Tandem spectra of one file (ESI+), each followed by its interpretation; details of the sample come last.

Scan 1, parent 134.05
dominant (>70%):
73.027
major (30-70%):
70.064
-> Likely inorganic or metal-containing ion. A better scan would help confirm this. Observed at 547 s.

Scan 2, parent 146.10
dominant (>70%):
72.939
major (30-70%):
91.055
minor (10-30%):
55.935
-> Likely inorganic or metal-containing ion. A better scan would help confirm this. Observed at 548 s.

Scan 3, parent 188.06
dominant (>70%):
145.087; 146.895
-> Likely inorganic or metal-containing ion. A better scan would help confirm this. Observed at 550 s.

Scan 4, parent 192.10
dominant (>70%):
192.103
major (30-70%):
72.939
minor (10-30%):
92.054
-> Likely inorganic or metal-containing ion. A better scan would help confirm this. Observed at 550 s.

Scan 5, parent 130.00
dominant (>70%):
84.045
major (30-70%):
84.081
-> Likely inorganic or metal-containing ion. A better scan would help confirm this. Observed at 551 s.

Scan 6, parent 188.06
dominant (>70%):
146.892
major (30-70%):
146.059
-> Likely inorganic or metal-containing ion. A better scan would help confirm this. Observed at 552 s.

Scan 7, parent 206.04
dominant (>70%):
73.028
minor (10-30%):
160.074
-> Likely inorganic or metal-containing ion. A better scan would help confirm this. Observed at 552 s.

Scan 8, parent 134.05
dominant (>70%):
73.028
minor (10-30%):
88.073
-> Likely inorganic or metal-containing ion. A better scan would help confirm this. Observed at 552 s.

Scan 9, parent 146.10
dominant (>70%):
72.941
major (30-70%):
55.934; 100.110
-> Likely inorganic or metal-containing ion. A better scan would help confirm this. Observed at 553 s.

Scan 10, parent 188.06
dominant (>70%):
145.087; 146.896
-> Likely inorganic or metal-containing ion. A better scan would help confirm this. Observed at 555 s.

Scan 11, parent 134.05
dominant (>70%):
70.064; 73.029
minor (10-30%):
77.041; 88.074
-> Likely inorganic or metal-containing ion. A better scan would help confirm this. Observed at 555 s.

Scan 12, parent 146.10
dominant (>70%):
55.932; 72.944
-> Likely inorganic or metal-containing ion. A better scan would help confirm this. Observed at 555 s.

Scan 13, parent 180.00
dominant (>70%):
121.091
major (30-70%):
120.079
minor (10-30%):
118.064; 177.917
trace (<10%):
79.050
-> Likely inorganic or metal-containing ion. A better scan would help confirm this. Observed at 556 s.

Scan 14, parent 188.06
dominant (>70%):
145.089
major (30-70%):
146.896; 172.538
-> Likely inorganic or metal-containing ion. A better scan would help confirm this. Observed at 557 s.

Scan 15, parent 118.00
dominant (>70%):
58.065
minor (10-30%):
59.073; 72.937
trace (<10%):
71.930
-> Likely inorganic or metal-containing ion. A better scan would help confirm this. Observed at 558 s.

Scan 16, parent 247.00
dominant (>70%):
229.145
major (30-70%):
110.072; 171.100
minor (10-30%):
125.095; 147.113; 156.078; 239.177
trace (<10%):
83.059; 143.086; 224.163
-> Formula: undetermined. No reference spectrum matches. Observed at 559 s.

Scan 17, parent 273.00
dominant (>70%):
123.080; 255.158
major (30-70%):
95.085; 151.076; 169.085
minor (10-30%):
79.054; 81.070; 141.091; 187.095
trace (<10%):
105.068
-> Likely inorganic or metal-containing ion. A better scan would help confirm this. Observed at 559 s.

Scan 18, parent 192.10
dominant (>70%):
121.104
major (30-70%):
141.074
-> Likely inorganic or metal-containing ion. A better scan would help confirm this. Observed at 560 s.

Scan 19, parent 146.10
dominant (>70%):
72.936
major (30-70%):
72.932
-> Likely inorganic or metal-containing ion. A better scan would help confirm this. Observed at 561 s.

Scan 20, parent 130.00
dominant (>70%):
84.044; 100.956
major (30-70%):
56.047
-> Likely inorganic or metal-containing ion. A better scan would help confirm this. Observed at 561 s.

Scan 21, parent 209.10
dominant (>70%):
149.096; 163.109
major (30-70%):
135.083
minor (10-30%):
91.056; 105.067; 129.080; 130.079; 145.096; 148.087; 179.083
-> Likely inorganic or metal-containing ion. A better scan would help confirm this. Observed at 562 s.

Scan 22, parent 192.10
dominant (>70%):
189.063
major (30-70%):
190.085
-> Likely inorganic or metal-containing ion. A better scan would help confirm this. Observed at 563 s.

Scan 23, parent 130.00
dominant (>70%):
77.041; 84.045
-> Likely inorganic or metal-containing ion. A better scan would help confirm this. Observed at 564 s.

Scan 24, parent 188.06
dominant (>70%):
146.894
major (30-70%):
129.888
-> Likely inorganic or metal-containing ion. A better scan would help confirm this. Observed at 565 s.

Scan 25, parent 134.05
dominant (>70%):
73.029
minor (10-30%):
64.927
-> Likely inorganic or metal-containing ion. A better scan would help confirm this. Observed at 565 s.

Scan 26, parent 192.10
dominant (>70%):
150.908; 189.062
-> Likely inorganic or metal-containing ion. A better scan would help confirm this. Observed at 566 s.

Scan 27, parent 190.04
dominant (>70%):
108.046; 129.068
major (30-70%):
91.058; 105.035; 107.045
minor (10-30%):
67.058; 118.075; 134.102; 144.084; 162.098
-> Likely inorganic or metal-containing ion. A better scan would help confirm this. Observed at 568 s.

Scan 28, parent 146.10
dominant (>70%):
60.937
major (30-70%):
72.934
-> Likely inorganic or metal-containing ion. A better scan would help confirm this. Observed at 568 s.

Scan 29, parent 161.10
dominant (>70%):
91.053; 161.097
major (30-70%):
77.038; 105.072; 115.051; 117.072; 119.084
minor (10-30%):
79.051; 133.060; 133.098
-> Likely inorganic or metal-containing ion. A better scan would help confirm this. Observed at 569 s.

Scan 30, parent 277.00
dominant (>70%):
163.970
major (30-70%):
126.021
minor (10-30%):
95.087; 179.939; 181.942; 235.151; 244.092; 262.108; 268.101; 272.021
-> Likely inorganic or metal-containing ion. A better scan would help confirm this. Observed at 569 s.

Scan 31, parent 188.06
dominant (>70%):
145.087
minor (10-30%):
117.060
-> Likely inorganic or metal-containing ion. A better scan would help confirm this. Observed at 570 s.

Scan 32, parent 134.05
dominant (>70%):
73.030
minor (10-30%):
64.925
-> Likely inorganic or metal-containing ion. A better scan would help confirm this. Observed at 571 s.

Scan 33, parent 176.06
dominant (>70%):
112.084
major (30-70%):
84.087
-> Likely inorganic or metal-containing ion. A better scan would help confirm this. Observed at 573 s.

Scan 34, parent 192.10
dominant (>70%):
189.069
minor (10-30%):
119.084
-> Likely inorganic or metal-containing ion. A better scan would help confirm this. Observed at 573 s.

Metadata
Species: Mus musculus
Acquired on: ABI Sciex 5600 TripleTOF
This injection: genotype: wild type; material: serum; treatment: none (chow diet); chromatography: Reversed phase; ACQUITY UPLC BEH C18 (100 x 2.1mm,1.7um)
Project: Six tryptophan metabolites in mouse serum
